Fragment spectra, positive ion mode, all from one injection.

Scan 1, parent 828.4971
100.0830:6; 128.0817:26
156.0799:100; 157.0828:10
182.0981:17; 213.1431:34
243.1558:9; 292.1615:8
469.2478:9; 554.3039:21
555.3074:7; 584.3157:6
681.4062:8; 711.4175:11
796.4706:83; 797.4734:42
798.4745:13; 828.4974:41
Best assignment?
Neutral losses: CH4O to 796.4706. Small ions: 128.0817 C5H10N3O+. RT 2.7 min.

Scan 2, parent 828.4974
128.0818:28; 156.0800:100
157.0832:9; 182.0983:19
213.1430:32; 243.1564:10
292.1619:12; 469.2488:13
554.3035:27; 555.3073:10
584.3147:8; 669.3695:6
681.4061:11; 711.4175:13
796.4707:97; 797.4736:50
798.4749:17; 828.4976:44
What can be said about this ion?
Neutral losses: CH4O to 796.4707. Small ions: 128.0818 C5H10N3O+. RT 2.8 min.

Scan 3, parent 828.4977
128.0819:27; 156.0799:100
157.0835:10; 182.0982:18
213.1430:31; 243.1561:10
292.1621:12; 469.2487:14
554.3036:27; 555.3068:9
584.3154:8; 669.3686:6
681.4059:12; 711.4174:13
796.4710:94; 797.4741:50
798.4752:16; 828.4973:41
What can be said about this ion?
Neutral losses: CH4O to 796.4710. Small ions: 128.0819 C5H10N3O+. RT 2.8 min.

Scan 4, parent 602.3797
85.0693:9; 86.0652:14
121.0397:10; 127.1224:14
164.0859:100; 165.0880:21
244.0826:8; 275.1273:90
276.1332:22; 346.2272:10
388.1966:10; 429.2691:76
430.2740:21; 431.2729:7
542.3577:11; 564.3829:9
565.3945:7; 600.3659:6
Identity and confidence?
Neutral losses: C2H4O2 to 542.3577. Small ions: 127.1224 C7H15N2+. RT 3.2 min.

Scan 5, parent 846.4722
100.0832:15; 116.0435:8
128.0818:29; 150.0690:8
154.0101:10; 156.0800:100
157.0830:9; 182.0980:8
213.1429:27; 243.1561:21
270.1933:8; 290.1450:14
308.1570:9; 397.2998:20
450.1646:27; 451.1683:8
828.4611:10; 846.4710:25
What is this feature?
Neutral losses: H2O to 828.4611. Small ions: 128.0818 C5H10N3O+. RT 2.7 min.

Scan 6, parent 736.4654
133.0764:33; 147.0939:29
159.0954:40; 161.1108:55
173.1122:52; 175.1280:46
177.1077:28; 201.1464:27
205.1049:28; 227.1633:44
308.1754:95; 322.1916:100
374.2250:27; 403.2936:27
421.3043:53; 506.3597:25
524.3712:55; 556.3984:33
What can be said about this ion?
Small ions: 133.0764 C8H9N2+. RT 3.1 min.

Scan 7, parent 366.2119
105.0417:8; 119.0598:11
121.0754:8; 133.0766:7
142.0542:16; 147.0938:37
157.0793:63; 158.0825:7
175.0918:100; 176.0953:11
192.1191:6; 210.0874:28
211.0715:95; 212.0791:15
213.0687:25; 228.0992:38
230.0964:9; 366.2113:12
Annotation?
Small ions: 133.0766 C8H9N2+, 121.0754 C7H9N2+, 119.0598 C7H7N2+. RT 3.1 min.

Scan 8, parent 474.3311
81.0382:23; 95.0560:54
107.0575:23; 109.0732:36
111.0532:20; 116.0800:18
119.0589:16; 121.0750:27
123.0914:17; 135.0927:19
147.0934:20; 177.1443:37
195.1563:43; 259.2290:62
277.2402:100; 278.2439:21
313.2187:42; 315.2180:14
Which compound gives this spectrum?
Small ions: 123.0914 C7H11N2+. RT 2.8 min.

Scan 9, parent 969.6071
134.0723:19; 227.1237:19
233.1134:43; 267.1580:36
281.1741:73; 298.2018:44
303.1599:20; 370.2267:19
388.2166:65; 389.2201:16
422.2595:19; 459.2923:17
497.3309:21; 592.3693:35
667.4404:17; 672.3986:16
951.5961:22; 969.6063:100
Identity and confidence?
Neutral losses: H2O to 951.5961. RT 2.8 min.

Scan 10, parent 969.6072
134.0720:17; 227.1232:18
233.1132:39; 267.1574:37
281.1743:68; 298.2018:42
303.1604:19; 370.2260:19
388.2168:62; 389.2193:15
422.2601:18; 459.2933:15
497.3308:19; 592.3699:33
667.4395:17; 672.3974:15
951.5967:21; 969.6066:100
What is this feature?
Neutral losses: H2O to 951.5967. RT 2.8 min.

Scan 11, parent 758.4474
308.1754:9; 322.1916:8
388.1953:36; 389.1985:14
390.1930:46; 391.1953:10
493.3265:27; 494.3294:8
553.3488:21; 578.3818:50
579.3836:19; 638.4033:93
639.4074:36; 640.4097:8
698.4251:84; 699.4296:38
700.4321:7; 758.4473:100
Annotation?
Neutral losses: C2H4O2 to 698.4251, C6H12O6 to 578.3818. RT 3.1 min.

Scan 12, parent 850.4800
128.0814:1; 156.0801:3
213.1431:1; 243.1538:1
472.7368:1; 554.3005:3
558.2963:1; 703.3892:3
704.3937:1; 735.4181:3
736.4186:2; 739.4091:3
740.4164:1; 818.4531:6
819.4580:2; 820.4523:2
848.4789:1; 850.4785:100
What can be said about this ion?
Neutral losses: CH4O to 818.4531. Small ions: 128.0814 C5H10N3O+. RT 2.6 min.

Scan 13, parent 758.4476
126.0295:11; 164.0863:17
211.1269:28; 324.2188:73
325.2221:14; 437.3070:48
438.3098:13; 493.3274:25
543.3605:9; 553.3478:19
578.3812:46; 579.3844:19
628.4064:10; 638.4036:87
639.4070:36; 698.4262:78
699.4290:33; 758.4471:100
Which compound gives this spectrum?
Neutral losses: C2H4O2 to 698.4262, C6H12O6 to 578.3812. RT 3.2 min.

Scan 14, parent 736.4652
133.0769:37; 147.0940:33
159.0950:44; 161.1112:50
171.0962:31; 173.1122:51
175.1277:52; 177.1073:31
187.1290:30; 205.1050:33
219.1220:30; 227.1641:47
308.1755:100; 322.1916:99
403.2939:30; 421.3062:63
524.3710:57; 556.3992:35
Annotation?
Neutral losses: C6H12O6 to 556.3992. RT 3.2 min.

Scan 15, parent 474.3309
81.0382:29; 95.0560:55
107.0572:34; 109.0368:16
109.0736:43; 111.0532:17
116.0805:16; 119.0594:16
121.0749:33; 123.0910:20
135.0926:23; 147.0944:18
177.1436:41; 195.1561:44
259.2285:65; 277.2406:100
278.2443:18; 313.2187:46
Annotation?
Not annotated. RT 2.8 min.

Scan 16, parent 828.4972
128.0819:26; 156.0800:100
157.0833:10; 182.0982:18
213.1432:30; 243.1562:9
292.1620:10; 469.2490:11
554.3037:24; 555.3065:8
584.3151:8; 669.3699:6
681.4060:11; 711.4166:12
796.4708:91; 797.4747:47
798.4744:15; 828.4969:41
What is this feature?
Neutral losses: CH4O to 796.4708. Small ions: 128.0819 C5H10N3O+. RT 2.7 min.

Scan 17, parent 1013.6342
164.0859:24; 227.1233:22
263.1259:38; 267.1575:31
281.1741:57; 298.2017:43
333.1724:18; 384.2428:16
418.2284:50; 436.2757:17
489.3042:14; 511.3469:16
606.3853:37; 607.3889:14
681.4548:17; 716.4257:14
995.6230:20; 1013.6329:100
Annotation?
Neutral losses: H2O to 995.6230. RT 3.0 min.

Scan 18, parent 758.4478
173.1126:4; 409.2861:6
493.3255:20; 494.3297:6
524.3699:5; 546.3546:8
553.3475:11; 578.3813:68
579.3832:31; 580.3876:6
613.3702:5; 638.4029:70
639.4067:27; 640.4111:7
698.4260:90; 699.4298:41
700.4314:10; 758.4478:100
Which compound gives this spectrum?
Neutral losses: C2H4O2 to 698.4260, C6H12O6 to 578.3813. RT 2.6 min.

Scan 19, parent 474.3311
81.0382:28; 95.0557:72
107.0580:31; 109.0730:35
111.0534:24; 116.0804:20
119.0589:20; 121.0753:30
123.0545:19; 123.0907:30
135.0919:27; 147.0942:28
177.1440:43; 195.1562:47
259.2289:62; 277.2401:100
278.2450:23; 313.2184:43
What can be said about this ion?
Small ions: 135.0919 C8H11N2+. RT 2.8 min.

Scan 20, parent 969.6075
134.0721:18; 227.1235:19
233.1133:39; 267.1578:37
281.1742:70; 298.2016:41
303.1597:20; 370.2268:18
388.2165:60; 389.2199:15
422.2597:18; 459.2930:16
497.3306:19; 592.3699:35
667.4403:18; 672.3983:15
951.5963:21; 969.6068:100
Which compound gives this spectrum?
Neutral losses: H2O to 951.5963. RT 2.9 min.

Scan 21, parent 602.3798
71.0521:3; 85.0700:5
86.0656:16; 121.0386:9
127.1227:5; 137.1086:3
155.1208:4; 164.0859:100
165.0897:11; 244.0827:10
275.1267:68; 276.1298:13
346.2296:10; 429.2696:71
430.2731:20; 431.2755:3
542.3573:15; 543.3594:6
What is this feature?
Neutral losses: C2H4O2 to 542.3573. Small ions: 127.1227 C7H15N2+. RT 3.1 min.

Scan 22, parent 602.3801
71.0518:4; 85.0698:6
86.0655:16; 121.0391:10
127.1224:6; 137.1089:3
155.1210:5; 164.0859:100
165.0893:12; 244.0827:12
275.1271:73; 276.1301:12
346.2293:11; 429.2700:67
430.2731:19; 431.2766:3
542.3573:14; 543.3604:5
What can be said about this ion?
Neutral losses: C2H4O2 to 542.3573. Small ions: 127.1224 C7H15N2+. RT 3.1 min.

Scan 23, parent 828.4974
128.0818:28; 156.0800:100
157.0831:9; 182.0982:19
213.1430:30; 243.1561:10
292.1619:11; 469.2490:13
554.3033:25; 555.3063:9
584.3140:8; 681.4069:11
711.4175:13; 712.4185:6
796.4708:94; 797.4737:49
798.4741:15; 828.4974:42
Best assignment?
Neutral losses: CH4O to 796.4708. Small ions: 128.0818 C5H10N3O+. RT 2.8 min.

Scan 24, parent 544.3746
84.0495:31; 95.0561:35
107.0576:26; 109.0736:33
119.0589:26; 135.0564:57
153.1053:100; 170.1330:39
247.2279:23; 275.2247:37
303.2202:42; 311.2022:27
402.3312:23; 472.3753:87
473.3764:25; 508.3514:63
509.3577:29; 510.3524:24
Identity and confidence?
Neutral losses: 2 H2O to 508.3514. RT 3.3 min.

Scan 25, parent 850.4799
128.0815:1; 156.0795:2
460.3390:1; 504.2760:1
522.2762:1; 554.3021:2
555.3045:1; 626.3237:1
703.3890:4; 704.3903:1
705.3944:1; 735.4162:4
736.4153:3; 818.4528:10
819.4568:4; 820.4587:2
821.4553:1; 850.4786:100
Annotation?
Neutral losses: CH4O to 818.4528. Small ions: 128.0815 C5H10N3O+. RT 2.8 min.

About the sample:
Source: Moorena bouillonii
Instrument: impact HD
Latitude and longitude as deposited: 13.45 N, 144.66 E
Material: cyanobacterial biomass
Extract: dichloromethane-methanol (2:1)
Setting: Guam
Shrimp association: nonshrimp
Study: Moorena bouillonii extracts
MassIVE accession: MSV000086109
